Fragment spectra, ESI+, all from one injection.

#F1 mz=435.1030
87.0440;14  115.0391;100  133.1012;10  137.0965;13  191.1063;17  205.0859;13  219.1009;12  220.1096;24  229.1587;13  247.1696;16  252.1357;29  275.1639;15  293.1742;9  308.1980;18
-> By mass alone: 137.0965 C9H13O+, 133.1012 C10H13+, 115.0391 C5H7O3+, 87.0440 C4H7O2+. Retention time: 10.5 min.

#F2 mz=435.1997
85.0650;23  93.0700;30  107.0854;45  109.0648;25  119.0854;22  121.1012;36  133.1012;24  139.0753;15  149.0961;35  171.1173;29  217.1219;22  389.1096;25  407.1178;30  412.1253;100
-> By mass alone: 171.1173 C13H15+, 133.1012 C10H13+, 121.1012 C9H13+, 119.0854 C9H11+, 109.0648 C7H9O+, 107.0854 C8H11+, 93.0700 C7H9+, 85.0650 C5H9O+. Retention time: 9.9 min.

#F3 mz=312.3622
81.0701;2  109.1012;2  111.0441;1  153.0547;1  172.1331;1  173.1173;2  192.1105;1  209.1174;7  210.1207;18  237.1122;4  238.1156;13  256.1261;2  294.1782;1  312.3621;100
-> By mass alone: 111.0441 C6H7O2+, 109.1012 C8H13+, 81.0701 C6H9+. Retention time: 10.7 min.

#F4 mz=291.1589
107.0855;29[C8H11+]  109.1011;31[C8H13+]  119.0853;29[C9H11+]  133.1010;26[C10H13+]  139.0390;45[C7H7O3+]  157.1010;27[C12H13+]  171.1169;45[C13H15+]  213.1270;35[C15H17O+ (C2H6O3 lost)]  231.1376;40[C15H19O2+ (C2H4O2 lost)]  245.1522;29  259.1331;31[C16H19O3+ (CH4O lost)]  273.1512;35  273.1838;48  291.1586;100[C17H23O4+ (precursor)]
-> Ion formula C17H23O4+; adduct and structure open. Estimated probability 1.00. Retention time: 9.2 min.

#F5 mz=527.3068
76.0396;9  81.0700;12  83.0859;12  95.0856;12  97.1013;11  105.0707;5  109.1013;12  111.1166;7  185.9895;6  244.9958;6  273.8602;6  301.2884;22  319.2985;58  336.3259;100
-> By mass alone: 111.1166 C8H15+, 109.1013 C8H13+, 105.0707 C8H9+, 97.1013 C7H13+, 95.0856 C7H11+, 83.0859 C6H11+, 81.0700 C6H9+, 76.0396 C2H6NO2+. Retention time: 11.3 min.

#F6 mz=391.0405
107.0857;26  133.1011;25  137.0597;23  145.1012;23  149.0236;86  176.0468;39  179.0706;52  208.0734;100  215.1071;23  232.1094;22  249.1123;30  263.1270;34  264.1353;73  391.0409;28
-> By mass alone: 145.1012 C11H13+, 133.1011 C10H13+, 107.0857 C8H11+. Retention time: 10.2 min.

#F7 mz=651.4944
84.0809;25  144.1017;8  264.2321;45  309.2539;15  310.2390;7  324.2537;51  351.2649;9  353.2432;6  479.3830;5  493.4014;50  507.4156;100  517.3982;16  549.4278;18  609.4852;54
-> Losses from the precursor: C2H2O to 609.4852. Formula candidates: C37H67N2O7+ (97% of fragment height). Assuming C37H67N2O7+: main product ions: 609.4852 C35H65N2O6+, 549.4278 C32H57N2O5+, 517.3982 C31H53N2O4+, 507.4156 C30H55N2O4+, 493.4014 C29H53N2O4+, 479.3830 C28H51N2O4+, 353.2432 C19H33N2O4+, 351.2649 C20H35N2O3+, 324.2537 C19H34NO3+, 310.2390 C18H32NO3+, 309.2539 C18H33N2O2+, 264.2321 C17H30NO+, 144.1017 C7H14NO2+, 84.0809 C5H10N+. Retention time: 11.5 min.

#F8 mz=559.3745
81.0699;1[C6H9+]  95.0492;2[C6H7O+]  107.0855;1  119.0856;1[C9H11+]  121.0643;1[C8H9O+]  133.1015;1[C10H13+]  135.0802;2[C9H11O+]  147.0810;1[C10H11O+]  177.0916;1[C11H13O2+]  189.1284;1  523.3547;1[C32H47N2O4+ (2 H2O lost)]  541.2853;2  541.3644;26[C32H49N2O5+ (H2O lost)]  559.3742;100[C32H51N2O6+ (precursor)]
-> Ion formula probably C32H51N2O6+. Estimated probability 0.71. Retention time: 8.0 min.

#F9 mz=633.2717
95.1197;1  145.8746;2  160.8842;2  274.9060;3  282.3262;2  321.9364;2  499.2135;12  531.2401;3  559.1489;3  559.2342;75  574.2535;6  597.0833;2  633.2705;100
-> Formula candidates: C36H41O10+ (59% of fragment height). Retention time: 11.7 min.

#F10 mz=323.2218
85.1014;29[C6H13+]  89.0599;100  90.0633;22  95.0856;27[C7H11+]  107.0703;30[C4H11O3+]  109.1014;25[C8H13+]  119.0856;22[C9H11+]  151.0963;42[C6H15O4+]  152.1003;27  231.1168;48  245.1898;21[C17H25O+ (C2H6O3 lost)]  263.1438;19  291.1368;19  291.1950;24[C18H27O3+ (CH4O lost)]
-> Ion formula probably C19H31O4+. Estimated probability 0.81. Retention time: 10.6 min.

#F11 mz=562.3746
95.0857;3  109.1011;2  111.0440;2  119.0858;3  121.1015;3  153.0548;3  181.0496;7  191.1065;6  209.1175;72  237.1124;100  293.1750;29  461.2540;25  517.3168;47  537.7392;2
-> Losses from the precursor: C2H7N to 517.3168. Formula candidates: C32H52NO7+ (93% of fragment height). Assuming C32H52NO7+: main product ions: 517.3168 C30H45O7+, 461.2540 C26H37O7+, 293.1750 C17H25O4+, 237.1124 C13H17O4+, 209.1175 C12H17O3+, 191.1065 C12H15O2+, 181.0496 C9H9O4+. Retention time: 11.1 min.

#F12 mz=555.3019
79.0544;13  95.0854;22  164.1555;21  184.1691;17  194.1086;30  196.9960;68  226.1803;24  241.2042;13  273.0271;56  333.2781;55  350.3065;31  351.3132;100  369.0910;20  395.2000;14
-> By mass alone: 95.0854 C7H11+, 79.0544 C6H7+. Retention time: 11.3 min.

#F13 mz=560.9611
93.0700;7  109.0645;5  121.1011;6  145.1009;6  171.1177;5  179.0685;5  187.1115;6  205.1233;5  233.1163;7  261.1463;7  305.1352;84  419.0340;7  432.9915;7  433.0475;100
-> By mass alone: 145.1009 C11H13+, 121.1011 C9H13+, 93.0700 C7H9+. Retention time: 9.6 min.

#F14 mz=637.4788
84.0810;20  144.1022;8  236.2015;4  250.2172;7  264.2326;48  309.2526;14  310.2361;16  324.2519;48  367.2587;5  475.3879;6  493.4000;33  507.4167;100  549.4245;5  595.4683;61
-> Losses from the precursor: C2H2O to 595.4683. Formula candidates: C36H65N2O7+ (91% of fragment height). Assuming C36H65N2O7+: main product ions: 595.4683 C34H63N2O6+, 549.4245 C32H57N2O5+, 507.4167 C30H55N2O4+, 493.4000 C29H53N2O4+, 475.3879 C29H51N2O3+, 367.2587 C20H35N2O4+, 324.2519 C19H34NO3+, 309.2526 C18H33N2O2+, 264.2326 C17H30NO+, 250.2172 C16H28NO+, 144.1022 C7H14NO2+, 84.0810 C5H10N+. Retention time: 11.3 min.

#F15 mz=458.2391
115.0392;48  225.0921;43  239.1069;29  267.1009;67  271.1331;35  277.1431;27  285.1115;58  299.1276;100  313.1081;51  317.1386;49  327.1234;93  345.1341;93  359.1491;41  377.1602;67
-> Reads as calcium adduct ion (CaC17H39N4O6Na+). Estimated probability 0.52. Retention time: 9.0 min.

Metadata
Source given for the study: environmental samples
MS platform: Q Exactive
Study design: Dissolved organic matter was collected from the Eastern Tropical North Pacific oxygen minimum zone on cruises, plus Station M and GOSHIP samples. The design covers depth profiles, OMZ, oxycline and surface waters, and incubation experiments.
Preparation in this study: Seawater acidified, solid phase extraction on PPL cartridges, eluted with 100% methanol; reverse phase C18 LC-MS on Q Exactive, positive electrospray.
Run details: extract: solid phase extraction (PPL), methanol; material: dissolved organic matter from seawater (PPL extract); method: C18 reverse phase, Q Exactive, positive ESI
Data set: Lab ETNP 2017 and 2018
Tags: DOM, marine metabolomes
